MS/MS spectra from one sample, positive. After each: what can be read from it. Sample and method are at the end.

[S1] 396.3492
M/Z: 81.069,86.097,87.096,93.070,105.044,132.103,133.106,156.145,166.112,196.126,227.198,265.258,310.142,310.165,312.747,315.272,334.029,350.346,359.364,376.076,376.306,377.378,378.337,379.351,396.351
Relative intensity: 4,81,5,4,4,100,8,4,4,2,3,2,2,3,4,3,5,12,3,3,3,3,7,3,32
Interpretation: Probably FA 18:1 amide of leucine, C24H45NO3, as [M+H]+. This scan alone may not settle the call. Observed at 7.6 min.
Peak assignments: 86.097 C5H12N+; 132.103 C6H14NO2+; 378.337 C24H44NO2+ (loss of H2O); 396.351 precursor

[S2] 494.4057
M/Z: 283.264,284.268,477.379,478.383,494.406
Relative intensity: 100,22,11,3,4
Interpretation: Composition C26H56NO7+; not identified further. Much of the strong signal is not assigned to this ion. Observed at 7.5 min.

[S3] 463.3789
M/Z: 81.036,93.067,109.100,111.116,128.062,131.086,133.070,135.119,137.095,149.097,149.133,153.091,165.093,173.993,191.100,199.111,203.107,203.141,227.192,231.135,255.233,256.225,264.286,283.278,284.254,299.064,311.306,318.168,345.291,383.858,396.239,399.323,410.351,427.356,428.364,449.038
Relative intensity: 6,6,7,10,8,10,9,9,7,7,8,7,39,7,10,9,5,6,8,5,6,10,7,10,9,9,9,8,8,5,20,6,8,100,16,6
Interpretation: Ion formula probably C29H51O4+. Observed at 7.4 min.

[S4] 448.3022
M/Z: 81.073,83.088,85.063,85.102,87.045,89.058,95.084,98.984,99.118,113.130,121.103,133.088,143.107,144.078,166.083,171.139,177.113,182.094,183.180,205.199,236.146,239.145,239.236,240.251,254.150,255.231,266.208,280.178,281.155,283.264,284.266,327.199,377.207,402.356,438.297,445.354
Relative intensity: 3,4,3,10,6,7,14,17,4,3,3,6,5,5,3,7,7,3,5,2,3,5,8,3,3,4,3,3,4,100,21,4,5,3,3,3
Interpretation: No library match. Formula: undetermined. Fragments with one fitting formula: 143.107 C8H15O2+, 87.045 C4H7O2+, 85.102 C6H13+. Observed at 7.3 min.

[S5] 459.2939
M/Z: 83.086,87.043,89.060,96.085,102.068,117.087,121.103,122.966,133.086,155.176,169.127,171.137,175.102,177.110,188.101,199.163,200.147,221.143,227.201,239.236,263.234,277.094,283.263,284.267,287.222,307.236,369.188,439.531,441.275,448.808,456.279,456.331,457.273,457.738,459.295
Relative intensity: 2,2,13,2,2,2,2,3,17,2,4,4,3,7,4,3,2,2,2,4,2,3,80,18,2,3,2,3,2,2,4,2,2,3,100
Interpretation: Ion formula probably C24H43O8+. This scan alone may not settle the call. Observed at 7.3 min.
Peak assignments: 89.060 C4H9O2+; 171.137 C10H19O2+; 283.263 C18H35O2+; 459.295 precursor

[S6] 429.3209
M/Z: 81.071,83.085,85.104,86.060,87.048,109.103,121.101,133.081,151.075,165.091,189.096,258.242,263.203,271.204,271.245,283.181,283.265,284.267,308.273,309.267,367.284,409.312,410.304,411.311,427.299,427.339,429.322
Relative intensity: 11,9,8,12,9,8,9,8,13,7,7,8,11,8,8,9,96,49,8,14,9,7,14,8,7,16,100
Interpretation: Ion formula probably C24H45O6+. Observed at 7.5 min.

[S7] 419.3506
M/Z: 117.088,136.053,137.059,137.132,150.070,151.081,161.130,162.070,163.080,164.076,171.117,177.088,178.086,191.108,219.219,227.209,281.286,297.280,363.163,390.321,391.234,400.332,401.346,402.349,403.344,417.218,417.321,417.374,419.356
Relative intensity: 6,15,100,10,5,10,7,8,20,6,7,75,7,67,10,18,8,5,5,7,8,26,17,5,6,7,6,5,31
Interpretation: Ion formula probably C27H47O3+. This scan alone may not settle the call. Observed at 7.6 min.

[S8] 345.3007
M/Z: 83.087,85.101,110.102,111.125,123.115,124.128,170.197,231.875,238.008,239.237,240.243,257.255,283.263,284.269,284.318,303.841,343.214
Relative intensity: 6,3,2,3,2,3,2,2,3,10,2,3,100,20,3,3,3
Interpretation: Tentatively 2-(2-hydroxyethoxy)ethyl hexadecanoate, CCCCCCCCCCCCCCCC(=O)OCCOCCO or a related isomer (C20H40O4, [M+H]+). Likely class: Fatty Acyls. This scan alone may not settle the call. Observed at 7.6 min.
Candidates for C20H40O4 [M+H]+, with the chance of each: 2-(2-hydroxyethoxy)ethyl hexadecanoate, CCCCCCCCCCCCCCCC(=O)OCCOCCO: 62%; other: 38%
Peak assignments: 239.237 C16H31O+; 283.263 C18H35O2+ (loss of C2H6O2)

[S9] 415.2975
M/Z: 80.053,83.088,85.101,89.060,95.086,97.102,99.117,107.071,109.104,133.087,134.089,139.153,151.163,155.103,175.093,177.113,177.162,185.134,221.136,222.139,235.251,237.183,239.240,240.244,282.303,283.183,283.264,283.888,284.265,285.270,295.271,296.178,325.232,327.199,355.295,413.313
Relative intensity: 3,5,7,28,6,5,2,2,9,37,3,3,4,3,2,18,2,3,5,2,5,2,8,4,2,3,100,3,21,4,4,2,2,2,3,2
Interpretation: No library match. Formula: undetermined. Fragments with one fitting formula: 97.102 C7H13+, 95.086 C7H11+, 89.060 C4H9O2+, 85.101 C6H13+. Often a marker: 89.060 (polyethylene glycol unit); isomers are possible. Observed at 7.3 min.

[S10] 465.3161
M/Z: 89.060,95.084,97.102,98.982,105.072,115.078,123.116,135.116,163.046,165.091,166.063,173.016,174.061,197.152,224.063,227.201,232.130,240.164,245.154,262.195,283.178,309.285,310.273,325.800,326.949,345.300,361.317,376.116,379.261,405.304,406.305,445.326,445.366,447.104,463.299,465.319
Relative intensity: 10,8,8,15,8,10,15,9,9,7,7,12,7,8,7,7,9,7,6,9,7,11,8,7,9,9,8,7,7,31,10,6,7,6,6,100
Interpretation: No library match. Formula: undetermined. Fragments with one fitting formula: 97.102 C7H13+, 89.060 C4H9O2+. Often a marker: 89.060 (polyethylene glycol unit); isomers are possible. Observed at 7.6 min.

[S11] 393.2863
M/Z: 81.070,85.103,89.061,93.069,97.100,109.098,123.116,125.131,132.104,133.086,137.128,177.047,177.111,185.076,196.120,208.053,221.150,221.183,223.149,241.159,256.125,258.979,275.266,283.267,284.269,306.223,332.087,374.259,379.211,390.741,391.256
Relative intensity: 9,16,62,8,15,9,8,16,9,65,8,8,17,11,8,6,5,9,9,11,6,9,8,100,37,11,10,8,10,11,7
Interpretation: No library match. Formula: undetermined. Fragments with one fitting formula: 81.070 C6H9+. Observed at 7.4 min.

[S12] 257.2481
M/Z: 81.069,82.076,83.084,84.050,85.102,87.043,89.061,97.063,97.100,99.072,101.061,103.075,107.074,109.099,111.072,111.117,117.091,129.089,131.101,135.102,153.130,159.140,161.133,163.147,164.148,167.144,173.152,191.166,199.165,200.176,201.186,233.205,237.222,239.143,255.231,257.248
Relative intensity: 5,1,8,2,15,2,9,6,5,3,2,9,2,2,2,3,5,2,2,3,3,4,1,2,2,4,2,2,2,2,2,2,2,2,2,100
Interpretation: Composition C16H33O2+; not identified further. Observed at 7.5 min.

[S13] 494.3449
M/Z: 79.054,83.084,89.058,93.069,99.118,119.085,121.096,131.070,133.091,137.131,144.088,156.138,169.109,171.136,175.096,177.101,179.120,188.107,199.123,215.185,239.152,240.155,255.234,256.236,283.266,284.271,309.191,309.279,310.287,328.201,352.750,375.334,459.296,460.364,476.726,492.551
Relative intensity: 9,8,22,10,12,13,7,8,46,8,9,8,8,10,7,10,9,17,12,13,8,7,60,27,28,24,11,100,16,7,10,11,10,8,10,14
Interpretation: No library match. Formula: undetermined. Fragments with one fitting formula: 169.109 C7H13N4O+, 156.138 C9H18NO+, 79.054 C6H7+. Observed at 7.4 min.

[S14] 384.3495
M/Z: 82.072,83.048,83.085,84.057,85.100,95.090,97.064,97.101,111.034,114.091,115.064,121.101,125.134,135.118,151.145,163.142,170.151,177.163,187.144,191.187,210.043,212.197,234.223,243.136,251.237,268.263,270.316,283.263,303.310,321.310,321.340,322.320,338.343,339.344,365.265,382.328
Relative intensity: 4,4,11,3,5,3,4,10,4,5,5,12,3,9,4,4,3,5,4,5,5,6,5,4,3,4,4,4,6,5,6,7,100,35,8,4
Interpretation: Composition C23H46NO3+; not identified further. This scan alone may not settle the call. Observed at 7.6 min.
Peak assignments: 97.101 C7H13+; 114.091 C6H12NO+; 121.101 C9H13+; 135.118 C10H15+; 338.343 C22H44NO+ (loss of CH2O2)

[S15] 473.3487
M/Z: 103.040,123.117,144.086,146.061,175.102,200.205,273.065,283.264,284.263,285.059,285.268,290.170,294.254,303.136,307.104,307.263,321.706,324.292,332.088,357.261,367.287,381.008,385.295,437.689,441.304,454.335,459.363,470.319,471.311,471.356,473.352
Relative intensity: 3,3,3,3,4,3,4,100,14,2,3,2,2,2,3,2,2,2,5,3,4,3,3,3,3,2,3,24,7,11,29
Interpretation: Ion formula probably C26H49O7+. This ion alone may not settle the call. Observed at 7.5 min.
Peak assignments: 283.264 C18H35O2+; 473.352 precursor

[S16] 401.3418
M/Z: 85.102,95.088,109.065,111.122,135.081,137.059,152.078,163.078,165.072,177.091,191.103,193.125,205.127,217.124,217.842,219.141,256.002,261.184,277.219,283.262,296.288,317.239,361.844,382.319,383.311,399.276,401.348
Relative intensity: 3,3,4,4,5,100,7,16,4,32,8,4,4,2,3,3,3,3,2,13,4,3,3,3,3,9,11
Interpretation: C27H45O2+; most likely C27H44O2 as [M+H]+. No structure assigned. This scan alone may not settle the call. Observed at 7.5 min.
Candidates for C27H44O2 [M+H]+, with the chance of each: 2,8-dimethyl-2-(4,8,12-trimethyltridecyl)chromen-6-ol, Cc1cc(O)cc2c1OC(C)(CCCC(C)CCCC(C)CCCC(C)C)C=C2: 11%; CC(=CCCC1(C)CCc2cc(O)cc(C)c2O1)CCCC(C)CCCC(C)C: 9%; CC(=CCCC(C)CCCC1(C)CCc2cc(O)cc(C)c2O1)CCCC(C)C: 9%; other: 71%
Peak assignments: 109.065 C7H9O+; 135.081 C9H11O+; 137.059 C8H9O2+; 177.091 C11H13O2+

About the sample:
Sample origin: Homo sapiens
Instrument: maXis
Study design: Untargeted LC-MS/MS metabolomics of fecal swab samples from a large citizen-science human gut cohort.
Material: feces
Extract: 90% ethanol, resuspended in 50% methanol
Clinical group: healthy
Data set: AmericanGut3K dataset
Tags: Fecal
MassIVE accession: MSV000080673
